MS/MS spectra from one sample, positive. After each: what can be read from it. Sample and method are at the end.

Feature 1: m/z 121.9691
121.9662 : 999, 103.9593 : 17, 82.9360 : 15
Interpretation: Reads as inorganic or metal-containing ion. This scan alone may not settle the call. Estimated probability 0.59. Retention time: 613 s.

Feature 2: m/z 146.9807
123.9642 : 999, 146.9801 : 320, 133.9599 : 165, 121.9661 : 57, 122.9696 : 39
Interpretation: Reads as inorganic or metal-containing ion. Estimated probability 0.80. Retention time: 615 s.

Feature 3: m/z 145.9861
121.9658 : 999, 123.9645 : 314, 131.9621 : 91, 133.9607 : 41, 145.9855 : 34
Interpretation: Reads as inorganic or metal-containing ion. Estimated probability 0.80. Retention time: 628 s.

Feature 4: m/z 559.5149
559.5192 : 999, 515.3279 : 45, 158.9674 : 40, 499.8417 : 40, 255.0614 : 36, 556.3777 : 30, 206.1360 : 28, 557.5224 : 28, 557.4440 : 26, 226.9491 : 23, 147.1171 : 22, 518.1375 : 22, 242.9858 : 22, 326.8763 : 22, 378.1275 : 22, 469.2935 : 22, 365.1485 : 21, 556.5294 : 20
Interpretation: Ion formula probably C34H68N2NaO2+. Another ion of the same compound would help confirm this. Retention time: 629 s.

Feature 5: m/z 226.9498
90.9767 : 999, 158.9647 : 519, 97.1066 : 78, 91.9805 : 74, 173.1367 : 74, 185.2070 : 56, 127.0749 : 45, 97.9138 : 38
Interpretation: Probably not a sample metabolite as such: salt cluster ion, C3HO4F3Na3+. This scan alone may not settle the call. Estimated probability 0.93. Retention time: 618 s.

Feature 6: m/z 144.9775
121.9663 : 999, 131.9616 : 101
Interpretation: Reads as inorganic or metal-containing ion. Estimated probability 0.80. Retention time: 624 s.

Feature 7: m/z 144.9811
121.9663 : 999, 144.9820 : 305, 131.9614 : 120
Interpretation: Reads as inorganic or metal-containing ion. Estimated probability 0.80. Retention time: 625 s.

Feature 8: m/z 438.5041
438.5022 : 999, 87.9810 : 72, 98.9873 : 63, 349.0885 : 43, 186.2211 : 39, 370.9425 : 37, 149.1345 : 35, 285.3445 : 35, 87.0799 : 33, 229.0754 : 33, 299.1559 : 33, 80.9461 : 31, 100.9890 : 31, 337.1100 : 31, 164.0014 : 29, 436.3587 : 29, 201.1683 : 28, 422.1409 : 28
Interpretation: Reads as inorganic or metal-containing ion. This scan alone may not settle the call. Estimated probability 0.51. Retention time: 610 s.

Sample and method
Acquired on: maXis
Study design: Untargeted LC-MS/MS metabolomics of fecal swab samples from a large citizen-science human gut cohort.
Run type: blank
Data set: AmericanGut3K dataset
Keywords: Fecal
